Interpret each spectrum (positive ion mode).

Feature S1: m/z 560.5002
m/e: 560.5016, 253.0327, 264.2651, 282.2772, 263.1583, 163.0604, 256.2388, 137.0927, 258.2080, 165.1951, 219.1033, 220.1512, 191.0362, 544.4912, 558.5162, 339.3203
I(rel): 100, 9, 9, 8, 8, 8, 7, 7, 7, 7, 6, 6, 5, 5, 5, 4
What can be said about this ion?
Tentative composition C36H66NO3+. This scan alone may not settle the call. Retention 12.4 min.

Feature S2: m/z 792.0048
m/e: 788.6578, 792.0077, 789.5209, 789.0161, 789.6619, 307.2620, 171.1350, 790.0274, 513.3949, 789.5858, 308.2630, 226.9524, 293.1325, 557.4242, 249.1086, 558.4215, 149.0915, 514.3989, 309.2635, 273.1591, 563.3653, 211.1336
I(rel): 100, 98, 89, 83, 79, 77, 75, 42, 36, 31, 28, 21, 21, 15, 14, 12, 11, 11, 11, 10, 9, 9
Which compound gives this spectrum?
Fragments with one fitting formula: 149.0915 C5H13N2O3+. No confident formula. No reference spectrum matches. Retention 12.4 min.

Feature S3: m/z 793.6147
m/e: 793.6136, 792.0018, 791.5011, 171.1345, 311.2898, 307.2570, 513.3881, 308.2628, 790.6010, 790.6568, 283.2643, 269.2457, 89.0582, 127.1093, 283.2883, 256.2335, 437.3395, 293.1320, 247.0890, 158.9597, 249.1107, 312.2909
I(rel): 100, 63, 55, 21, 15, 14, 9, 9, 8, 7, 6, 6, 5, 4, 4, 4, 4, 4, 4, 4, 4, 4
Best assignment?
No confident formula. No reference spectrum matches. Retention 12.4 min.

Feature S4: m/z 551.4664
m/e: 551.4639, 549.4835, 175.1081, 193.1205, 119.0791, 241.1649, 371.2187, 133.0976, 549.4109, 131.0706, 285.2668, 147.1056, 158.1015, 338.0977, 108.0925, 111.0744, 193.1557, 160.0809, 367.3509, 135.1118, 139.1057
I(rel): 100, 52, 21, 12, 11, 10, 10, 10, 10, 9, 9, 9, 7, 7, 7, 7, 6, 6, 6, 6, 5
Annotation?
Fragments with one fitting formula: 135.1118 C5H15N2O2+, 131.0706 C6H11O3+. No confident formula. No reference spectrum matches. Retention 12.4 min.

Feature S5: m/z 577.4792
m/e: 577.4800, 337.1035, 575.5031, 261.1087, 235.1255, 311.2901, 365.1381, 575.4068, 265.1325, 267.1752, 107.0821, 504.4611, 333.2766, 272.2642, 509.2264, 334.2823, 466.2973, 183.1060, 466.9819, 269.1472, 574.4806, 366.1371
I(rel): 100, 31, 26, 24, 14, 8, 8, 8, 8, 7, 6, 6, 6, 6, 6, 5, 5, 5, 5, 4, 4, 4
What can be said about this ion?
Tentative composition C34H66NaO5+. Another ion of the same compound would help confirm this. Retention 12.4 min.

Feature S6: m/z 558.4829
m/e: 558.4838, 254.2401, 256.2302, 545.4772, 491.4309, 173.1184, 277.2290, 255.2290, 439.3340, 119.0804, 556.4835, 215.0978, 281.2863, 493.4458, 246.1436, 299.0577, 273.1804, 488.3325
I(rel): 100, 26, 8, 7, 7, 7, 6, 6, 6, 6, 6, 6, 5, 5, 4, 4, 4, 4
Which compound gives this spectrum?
Tentative composition C34H65NNaO3+. Another ion of the same compound would help confirm this. Retention 12.5 min.

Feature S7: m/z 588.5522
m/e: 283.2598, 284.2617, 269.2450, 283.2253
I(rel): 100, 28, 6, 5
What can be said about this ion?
Tentative composition C35H74NO5+. This scan alone may not settle the call. Some main peaks are unassigned, so the spectrum may be mixed. Retention 12.5 min.

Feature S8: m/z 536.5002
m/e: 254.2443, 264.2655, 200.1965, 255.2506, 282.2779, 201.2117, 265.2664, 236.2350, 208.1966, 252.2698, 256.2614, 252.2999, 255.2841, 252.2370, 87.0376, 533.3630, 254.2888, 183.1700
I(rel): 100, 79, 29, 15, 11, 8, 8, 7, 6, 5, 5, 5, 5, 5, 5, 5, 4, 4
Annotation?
Tentative composition C34H66NO3+. Some main peaks are unassigned, so the spectrum may be mixed. Retention 12.5 min.

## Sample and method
Species: Homo sapiens
Mass spectrometer: maXis
Study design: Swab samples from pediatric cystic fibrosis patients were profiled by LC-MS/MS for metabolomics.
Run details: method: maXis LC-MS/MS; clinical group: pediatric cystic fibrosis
Study: Pediatric CF samples
MassIVE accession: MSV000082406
